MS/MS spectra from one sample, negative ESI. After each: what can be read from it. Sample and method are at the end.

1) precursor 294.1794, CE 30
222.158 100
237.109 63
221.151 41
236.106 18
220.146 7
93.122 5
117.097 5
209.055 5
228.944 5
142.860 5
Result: Ion formula C17H25O4-; adduct and structure open. The selected precursor is its M+1 isotope peak. RT 305 s.

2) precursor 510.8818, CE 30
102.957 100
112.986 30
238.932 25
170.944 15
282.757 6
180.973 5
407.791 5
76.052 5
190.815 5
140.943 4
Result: Reads as inorganic or metal-containing ion. RT 305 s.

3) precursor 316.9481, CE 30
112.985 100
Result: Reads as inorganic or metal-containing ion. A better scan would help confirm this. RT 306 s.

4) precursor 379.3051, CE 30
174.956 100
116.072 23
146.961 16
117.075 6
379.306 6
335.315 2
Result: Ion formula C23H40NO3-; adduct and structure open. The selected precursor is its M+1 isotope peak. The spectrum may be mixed. RT 307 s.

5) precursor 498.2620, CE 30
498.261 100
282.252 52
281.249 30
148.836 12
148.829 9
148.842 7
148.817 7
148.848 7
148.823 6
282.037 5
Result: Tentative composition C26H41O7S-. The selected precursor is its M+1 isotope peak. RT 307 s.

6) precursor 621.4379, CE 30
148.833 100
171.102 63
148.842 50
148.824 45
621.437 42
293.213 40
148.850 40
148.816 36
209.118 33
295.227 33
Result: Tentative composition C36H61O8-. Some main peaks are unassigned, so the spectrum may be mixed. RT 309 s.

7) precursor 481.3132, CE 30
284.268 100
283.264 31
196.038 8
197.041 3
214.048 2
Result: Tentative composition C23H47NO7P-. The selected precursor is its M+1 isotope peak. RT 312 s.

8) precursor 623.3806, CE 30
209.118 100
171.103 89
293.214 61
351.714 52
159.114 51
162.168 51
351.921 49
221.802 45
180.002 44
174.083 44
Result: Tentative composition C34H55O10-. Some main peaks are unassigned, so the spectrum may be mixed. RT 314 s.

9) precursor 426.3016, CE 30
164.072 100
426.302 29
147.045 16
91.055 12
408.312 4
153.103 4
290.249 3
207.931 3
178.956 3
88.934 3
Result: Tentatively the lipid FA 18:2 amide of phenylalanine (C27H41NO3, [M-H]-). RT 317 s.

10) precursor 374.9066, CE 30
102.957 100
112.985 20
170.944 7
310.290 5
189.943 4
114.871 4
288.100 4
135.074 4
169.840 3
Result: Probably not a sample metabolite as such: salt cluster ion, C5H5O10ClNa5-. RT 317 s.

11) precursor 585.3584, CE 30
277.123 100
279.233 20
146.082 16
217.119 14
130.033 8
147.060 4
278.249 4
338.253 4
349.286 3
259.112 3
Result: Tentative composition C30H53N2O7S-. RT 318 s.

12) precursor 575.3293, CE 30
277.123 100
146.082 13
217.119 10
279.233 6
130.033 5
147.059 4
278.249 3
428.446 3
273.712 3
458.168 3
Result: Ion C29H52ClN2O5S-, likely [M+Cl]- of C29H52N2O5S; structure open. RT 319 s.
Structure candidates for C29H52N2O5S [M+Cl]-, most likely first: CCCCCC=CCC=CCCCCCCCC(=O)SCCNC(=O)CCNC(=O)C(O)C(C)(C)CO (in silico) 0.22 | something else 0.78

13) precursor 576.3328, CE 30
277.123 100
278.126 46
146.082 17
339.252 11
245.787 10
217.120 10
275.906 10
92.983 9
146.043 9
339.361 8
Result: Ion C29H52ClN2O5S-, likely [M+Cl]- of C29H52N2O5S; structure open. The selected precursor is its M+1 isotope peak. RT 321 s.

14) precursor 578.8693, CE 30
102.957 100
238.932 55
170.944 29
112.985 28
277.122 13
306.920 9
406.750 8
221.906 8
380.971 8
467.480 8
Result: Reads as inorganic or metal-containing ion. RT 325 s.

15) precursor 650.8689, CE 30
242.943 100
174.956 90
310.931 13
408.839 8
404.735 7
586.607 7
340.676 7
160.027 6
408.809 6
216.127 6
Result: Reads as inorganic or metal-containing ion. A better scan would help confirm this. RT 325 s.

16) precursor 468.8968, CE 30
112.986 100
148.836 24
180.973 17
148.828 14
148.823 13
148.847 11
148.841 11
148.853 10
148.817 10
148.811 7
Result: Reads as inorganic or metal-containing ion. RT 325 s.

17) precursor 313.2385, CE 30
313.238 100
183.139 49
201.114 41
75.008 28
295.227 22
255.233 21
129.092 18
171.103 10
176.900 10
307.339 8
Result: Losses from the precursor: H2O to 295.227. Likely the lipid FA 18:1;O2 (C18H34O4, [M-H]-). RT 326 s.

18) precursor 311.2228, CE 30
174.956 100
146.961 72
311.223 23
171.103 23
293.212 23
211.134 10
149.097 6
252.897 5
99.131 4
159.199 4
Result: Losses from the precursor: H2O to 293.212. Tentative composition C18H31O4-. Some main peaks are unassigned, so the spectrum may be mixed. RT 326 s.

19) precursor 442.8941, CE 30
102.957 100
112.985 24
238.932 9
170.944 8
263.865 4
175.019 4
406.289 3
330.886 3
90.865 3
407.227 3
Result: Reads as inorganic or metal-containing ion. RT 327 s.

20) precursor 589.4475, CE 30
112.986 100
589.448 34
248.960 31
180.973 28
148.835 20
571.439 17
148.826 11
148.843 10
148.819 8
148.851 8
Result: Tentative composition C36H61O6-. Another ion of the same compound would help confirm this. Some main peaks are unassigned, so the spectrum may be mixed. The spectrum may be mixed. RT 327 s.

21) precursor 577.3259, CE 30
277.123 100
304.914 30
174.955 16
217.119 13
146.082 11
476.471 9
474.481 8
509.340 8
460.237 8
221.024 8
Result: Tentative composition C29H52ClN2O5S-. The selected precursor is its M+2 isotope peak. RT 328 s.

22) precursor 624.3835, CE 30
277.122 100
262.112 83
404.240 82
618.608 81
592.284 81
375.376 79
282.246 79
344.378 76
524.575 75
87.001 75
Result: Tentative composition C34H55O10-. The selected precursor is its M+1 isotope peak. RT 328 s.

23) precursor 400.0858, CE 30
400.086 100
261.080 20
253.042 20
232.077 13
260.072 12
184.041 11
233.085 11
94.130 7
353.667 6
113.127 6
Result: Ion C23H15ClN3O2-, likely [M-H]- of C23H16ClN3O2; structure open. A better scan would help confirm this. RT 328 s.
Structure candidates for C23H16ClN3O2 [M-H]-, most likely first: O=C(Nc1ccccc1)c1cc2ccccc2c(N=Nc2cccc(Cl)c2)c1O 0.33 | O=C(Nc1ccccc1)c1cc2ccccc2c(N=Nc2ccccc2Cl)c1O 0.14 | something else 0.53

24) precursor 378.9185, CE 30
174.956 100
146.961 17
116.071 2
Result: Reads as inorganic or metal-containing ion. RT 332 s.

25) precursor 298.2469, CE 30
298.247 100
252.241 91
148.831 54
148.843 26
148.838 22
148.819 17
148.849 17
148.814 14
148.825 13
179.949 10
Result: Losses from the precursor: CH2O2 to 252.241. Ion formula C18H33O3-; adduct and structure open. The selected precursor is its M+1 isotope peak. RT 332 s.

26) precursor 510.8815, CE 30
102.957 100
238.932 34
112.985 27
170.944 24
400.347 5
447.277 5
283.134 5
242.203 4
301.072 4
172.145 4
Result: Reads as inorganic or metal-containing ion. RT 334 s.

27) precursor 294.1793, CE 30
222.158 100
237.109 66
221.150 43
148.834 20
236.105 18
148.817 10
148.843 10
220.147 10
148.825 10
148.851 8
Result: Ion formula C17H25O4-; adduct and structure open. The selected precursor is its M+1 isotope peak. RT 334 s.

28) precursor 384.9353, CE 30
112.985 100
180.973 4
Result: Probably not a sample metabolite as such: salt cluster ion, C6O6F9Na2-. RT 335 s.

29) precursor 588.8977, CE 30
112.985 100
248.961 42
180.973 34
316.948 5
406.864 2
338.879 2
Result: Reads as inorganic or metal-containing ion. RT 335 s.

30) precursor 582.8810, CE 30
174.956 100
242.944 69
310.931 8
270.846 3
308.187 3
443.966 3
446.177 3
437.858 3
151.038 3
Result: Reads as inorganic or metal-containing ion. RT 337 s.

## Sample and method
Sample origin: Helicoverpa armigera
MS platform: Thermo Fusion Tribrid Orbitrap
Preparation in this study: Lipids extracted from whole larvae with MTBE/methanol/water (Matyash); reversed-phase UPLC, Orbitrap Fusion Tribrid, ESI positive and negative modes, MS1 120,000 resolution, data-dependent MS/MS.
Method: negative mode
Material: whole larvae
Time: mid response (12-24 h)
Treatment: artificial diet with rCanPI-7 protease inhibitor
Medium: artificial diet
Dataset: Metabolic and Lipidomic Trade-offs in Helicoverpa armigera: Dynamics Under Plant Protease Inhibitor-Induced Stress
